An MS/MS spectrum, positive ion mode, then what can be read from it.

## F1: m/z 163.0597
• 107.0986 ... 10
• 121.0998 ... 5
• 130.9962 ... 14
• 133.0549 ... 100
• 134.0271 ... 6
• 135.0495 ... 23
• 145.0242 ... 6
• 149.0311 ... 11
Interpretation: Tentative composition C6H11O5+. This scan alone may not settle the call. Much of the strong signal is not assigned to this ion. Retention 636 s.

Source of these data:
Organism or sample type: Homo sapiens
Acquired on: LTQ Orbitrap Velos (Thermo Scientific)
Run details: material: maternal plasma
Study: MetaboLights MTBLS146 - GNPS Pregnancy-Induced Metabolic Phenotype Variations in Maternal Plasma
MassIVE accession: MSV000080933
